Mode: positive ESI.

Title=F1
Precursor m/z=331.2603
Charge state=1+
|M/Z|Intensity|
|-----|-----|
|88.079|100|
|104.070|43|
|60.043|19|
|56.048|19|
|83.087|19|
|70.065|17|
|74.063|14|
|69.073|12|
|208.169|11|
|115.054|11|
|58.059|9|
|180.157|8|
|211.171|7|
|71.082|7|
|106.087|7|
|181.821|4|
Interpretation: Tentative composition C17H35N2O4+. A better scan would help confirm this. Much of the strong signal is not assigned to this ion. RT = 16.9 min

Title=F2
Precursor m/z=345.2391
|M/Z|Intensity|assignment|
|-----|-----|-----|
|116.071|100|C5H10NO2+|
|256.183|16||
|257.179|12||
|125.097|11|C8H13O+|
|88.072|10||
|72.040|8||
|149.138|8||
|176.132|6||
|166.159|5|C11H20N+|
Interpretation: Tentative composition C17H33N2O5+. A better scan would help confirm this. RT = 17.5 min

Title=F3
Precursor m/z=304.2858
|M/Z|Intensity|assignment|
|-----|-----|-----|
|304.284|100|precursor|
|286.281|43||
|69.070|39|C5H9+|
|88.076|33|C4H10NO+|
|57.064|10||
|127.111|6|C8H15O+|
Interpretation: Tentative composition C17H38NO3+. A better scan would help confirm this. RT = 17.5 min

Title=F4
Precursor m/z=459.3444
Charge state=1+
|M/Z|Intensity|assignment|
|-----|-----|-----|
|212.165|100|C12H22NO2+|
|194.154|77|C12H20NO+|
|166.162|55||
|167.148|34||
|77.040|23||
|97.101|21|C7H13+|
|149.135|15||
|109.101|14|C8H13+|
|83.086|13|C6H11+|
|95.086|13|C7H11+|
|114.094|12||
|184.173|12||
|69.033|11|C4H5O+|
|146.898|11||
|109.069|9||
|177.122|7|C7H17N2O3+|
|85.060|6||
|211.958|5||
|86.061|5|C4H8NO+|
Interpretation: Tentative composition C24H47N2O6+. RT = 17.6 min

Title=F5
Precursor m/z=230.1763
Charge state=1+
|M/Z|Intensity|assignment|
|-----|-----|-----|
|194.155|100||
|166.159|69|C11H20N+ (loss of CH2O2 + H2O)|
|83.085|55|C6H11+|
|212.162|42||
|149.132|42|C11H17+ (loss of CH7NO3)|
|57.070|40|C4H9+|
|55.055|29|C4H7+|
|67.052|28||
|69.069|27|C5H9+|
|93.070|21|C7H9+|
|95.083|19||
|97.058|16||
|184.168|16||
|81.070|14|C6H9+|
|124.110|11||
|109.101|11|C8H13+|
|167.138|10||
|174.124|10||
|135.109|9||
|107.087|9||
|110.092|9||
|72.083|7||
Interpretation: C12H24NO3+; most likely C12H23NO3 as [M+H]+. No structure assigned. RT = 17.6 min.
Structure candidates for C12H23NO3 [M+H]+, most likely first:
12-amino-12-oxododecanoic acid, NC(=O)CCCCCCCCCCC(=O)O (in silico) 0.20
none of these 0.80

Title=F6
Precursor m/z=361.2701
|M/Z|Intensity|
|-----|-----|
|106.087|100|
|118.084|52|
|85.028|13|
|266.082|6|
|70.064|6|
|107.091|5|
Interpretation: Fragments with one fitting formula: 85.028 C4H5O2+, 70.064 C4H8N+. RT = 17.6 min

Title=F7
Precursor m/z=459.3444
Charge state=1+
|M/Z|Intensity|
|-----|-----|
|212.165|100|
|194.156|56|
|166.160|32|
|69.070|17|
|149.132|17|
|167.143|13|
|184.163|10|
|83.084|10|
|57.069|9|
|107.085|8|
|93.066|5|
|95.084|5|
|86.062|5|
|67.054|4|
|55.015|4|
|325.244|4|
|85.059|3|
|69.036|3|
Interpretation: The ion is C24H47N2O6+. This ion alone may not settle the call. RT = 17.8 min

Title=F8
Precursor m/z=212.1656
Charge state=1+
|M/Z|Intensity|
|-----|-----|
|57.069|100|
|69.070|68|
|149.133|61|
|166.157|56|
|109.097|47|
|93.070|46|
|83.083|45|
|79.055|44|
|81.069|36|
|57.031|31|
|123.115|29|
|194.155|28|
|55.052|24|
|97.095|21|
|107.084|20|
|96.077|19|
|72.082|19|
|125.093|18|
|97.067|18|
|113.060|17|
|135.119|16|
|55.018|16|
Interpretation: The ion is C12H22NO2+. RT = 17.8 min

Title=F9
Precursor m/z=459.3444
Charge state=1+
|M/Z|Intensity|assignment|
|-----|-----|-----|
|194.153|100|C12H20NO+|
|212.165|86|C12H22NO2+|
|166.157|44||
|149.131|38||
|69.070|20|C5H9+|
|167.142|19|C11H19O+|
|184.166|18||
|55.052|12||
|121.097|12|C4H13N2O2+|
|81.070|11|C6H9+|
|125.095|11|C8H13O+|
|93.070|10|C7H9+|
|83.082|10||
|107.086|10|C8H11+|
|79.053|8|C6H7+|
|100.076|7|C5H10NO+|
|86.059|7|C4H8NO+|
|117.067|6||
|85.066|6||
|131.079|6||
|95.082|5||
|213.142|5||
Interpretation: Tentative composition C24H47N2O6+. RT = 18.0 min

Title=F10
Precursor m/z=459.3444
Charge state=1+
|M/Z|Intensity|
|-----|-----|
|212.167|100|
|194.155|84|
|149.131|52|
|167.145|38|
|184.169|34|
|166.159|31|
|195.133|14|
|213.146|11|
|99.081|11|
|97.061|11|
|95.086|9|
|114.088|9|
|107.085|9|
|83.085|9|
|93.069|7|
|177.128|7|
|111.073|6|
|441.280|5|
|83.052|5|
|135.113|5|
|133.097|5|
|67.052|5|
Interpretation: The ion is C24H47N2O6+. This ion alone may not settle the call. RT = 18.0 min

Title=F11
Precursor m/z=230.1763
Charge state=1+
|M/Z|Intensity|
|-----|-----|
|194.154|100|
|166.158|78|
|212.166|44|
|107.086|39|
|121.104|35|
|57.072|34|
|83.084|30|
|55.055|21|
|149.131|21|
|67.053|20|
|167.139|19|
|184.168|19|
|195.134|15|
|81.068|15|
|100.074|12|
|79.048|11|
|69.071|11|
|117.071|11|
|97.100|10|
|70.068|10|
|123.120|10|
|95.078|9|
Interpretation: The ion is C12H24NO3+. A better scan would help confirm this. RT = 18.1 min

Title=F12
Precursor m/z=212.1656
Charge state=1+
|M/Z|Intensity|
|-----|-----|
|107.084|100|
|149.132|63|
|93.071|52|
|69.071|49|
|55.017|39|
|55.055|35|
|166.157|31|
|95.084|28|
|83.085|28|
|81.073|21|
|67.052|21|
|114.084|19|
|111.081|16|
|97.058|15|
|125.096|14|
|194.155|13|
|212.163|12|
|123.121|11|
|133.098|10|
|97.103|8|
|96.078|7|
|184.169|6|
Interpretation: The ion is C12H22NO2+. A better scan would help confirm this. RT = 18.1 min

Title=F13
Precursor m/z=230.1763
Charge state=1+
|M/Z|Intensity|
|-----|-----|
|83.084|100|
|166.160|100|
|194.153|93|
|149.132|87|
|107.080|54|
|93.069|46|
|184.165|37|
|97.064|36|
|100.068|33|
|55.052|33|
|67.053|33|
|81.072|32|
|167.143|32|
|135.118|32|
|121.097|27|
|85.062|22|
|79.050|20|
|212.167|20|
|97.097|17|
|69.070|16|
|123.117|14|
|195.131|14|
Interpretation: Tentative composition C12H24NO3+. A better scan would help confirm this. RT = 18.2 min

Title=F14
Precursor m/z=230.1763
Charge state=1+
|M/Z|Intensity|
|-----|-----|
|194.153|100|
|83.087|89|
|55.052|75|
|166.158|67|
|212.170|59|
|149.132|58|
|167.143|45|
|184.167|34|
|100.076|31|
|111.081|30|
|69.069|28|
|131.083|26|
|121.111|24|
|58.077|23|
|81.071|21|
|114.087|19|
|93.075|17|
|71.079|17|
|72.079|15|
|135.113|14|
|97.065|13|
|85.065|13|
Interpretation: The ion is C12H24NO3+. This ion alone may not settle the call. RT = 18.2 min

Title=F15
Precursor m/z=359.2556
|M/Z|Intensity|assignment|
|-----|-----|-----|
|116.070|100|C5H10NO2+|
|270.201|34||
|83.082|19||
|163.141|12||
|95.086|10|C7H11+|
|271.187|9||
|57.070|8|C4H9+|
|97.099|5||
|88.079|4||
|72.046|4||
|272.190|4||
|187.038|3||
Interpretation: Tentative composition C18H35N2O5+. A better scan would help confirm this. RT = 19.5 min

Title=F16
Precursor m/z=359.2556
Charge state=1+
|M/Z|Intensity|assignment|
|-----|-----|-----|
|116.070|100|C5H10NO2+|
|163.151|11||
|106.077|10|C8H10+•|
|271.186|10||
|70.066|8||
|208.170|6|C13H22NO+|
|69.064|5||
|313.235|4||
|57.067|4||
|209.147|4||
Interpretation: Tentative composition C18H35N2O5+. A better scan would help confirm this. RT = 19.5 min

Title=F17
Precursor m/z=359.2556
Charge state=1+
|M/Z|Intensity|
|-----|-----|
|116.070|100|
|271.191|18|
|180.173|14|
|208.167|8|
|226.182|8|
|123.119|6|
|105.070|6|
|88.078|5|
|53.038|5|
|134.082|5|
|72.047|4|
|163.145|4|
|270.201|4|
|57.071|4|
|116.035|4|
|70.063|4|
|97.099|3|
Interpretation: Candidate ion formulas, none certain: C18H35N2O5+ (56% of fragment height). If right, neutral C18H34N2O5, [M+H]+. Assuming C18H35N2O5+: fragment formulas: 271.191 C15H27O4+, 180.173 C12H22N+, 134.082 C5H12NO3+, 116.070 C5H10NO2+, 105.070 C8H9+, 57.071 C4H9+, 53.038 C4H5+. RT = 19.7 min

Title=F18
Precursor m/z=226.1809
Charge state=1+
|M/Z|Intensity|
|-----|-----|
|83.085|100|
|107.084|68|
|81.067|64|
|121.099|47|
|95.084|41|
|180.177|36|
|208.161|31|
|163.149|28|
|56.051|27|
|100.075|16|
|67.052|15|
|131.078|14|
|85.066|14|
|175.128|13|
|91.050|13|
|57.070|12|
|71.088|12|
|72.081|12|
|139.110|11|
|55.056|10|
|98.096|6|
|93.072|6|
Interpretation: The ion is C13H24NO2+. Much of the strong signal is not assigned to this ion. RT = 19.8 min

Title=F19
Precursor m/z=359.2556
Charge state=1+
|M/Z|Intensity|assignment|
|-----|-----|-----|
|116.070|100|C5H10NO2+|
|271.189|16|C15H27O4+ (loss of C3H8N2O)|
|134.080|13|C5H12NO3+|
|70.065|8|C4H8N+|
|81.067|8||
|121.102|7|C9H13+|
|180.171|6||
|100.071|6||
|71.083|5||
|163.148|5|C12H19+|
|57.070|4||
Interpretation: Tentative composition C18H35N2O5+. A better scan would help confirm this. RT = 19.9 min

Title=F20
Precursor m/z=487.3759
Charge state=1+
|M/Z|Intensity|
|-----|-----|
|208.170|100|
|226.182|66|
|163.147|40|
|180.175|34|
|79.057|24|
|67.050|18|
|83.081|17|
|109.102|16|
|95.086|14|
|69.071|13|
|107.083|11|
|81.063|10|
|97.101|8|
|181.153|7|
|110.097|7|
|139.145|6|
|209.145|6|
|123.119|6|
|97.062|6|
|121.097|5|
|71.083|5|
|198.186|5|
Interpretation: Fragments with one fitting formula: 163.147 C12H19+, 110.097 C7H12N+, 97.101 C7H13+, 95.086 C7H11+. RT = 19.9 min

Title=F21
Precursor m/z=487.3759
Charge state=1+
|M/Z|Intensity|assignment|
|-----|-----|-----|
|208.173|100||
|226.181|97|C13H24NO2+|
|180.175|82|C12H22N+|
|83.085|19|C6H11+|
|181.159|16|C12H21O+|
|163.146|16||
|95.086|15|C7H11+|
|107.086|14|C8H11+|
|173.133|13||
|97.098|12||
|138.128|10||
|86.060|9|C4H8NO+|
|198.188|9||
|71.087|8||
|209.149|8|C8H21N2O4+|
|57.067|8||
|93.069|7|C7H9+|
|121.099|7||
|81.068|7||
|191.143|7|C13H19O+|
|67.051|6||
|57.029|5||
Interpretation: Tentative composition C26H51N2O6+. RT = 19.9 min

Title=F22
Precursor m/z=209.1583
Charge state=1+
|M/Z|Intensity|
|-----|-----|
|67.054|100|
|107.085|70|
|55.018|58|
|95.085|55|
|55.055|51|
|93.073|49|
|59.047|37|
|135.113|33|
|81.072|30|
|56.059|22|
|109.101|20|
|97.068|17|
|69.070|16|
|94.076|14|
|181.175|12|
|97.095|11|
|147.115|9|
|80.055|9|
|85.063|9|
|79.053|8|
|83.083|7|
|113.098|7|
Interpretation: Unassigned. RT = 20.0 min

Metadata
Sample origin: Vibrio cholerae
MS platform: 6530A Q-TOF LC/MS
Run details: medium: Lysogeny Broth; strain: O1 El Tor A1552 smooth variant
Project: Vibrio cholerae in planktonic and biofilm growth modes exposed to Ag nanoparticles
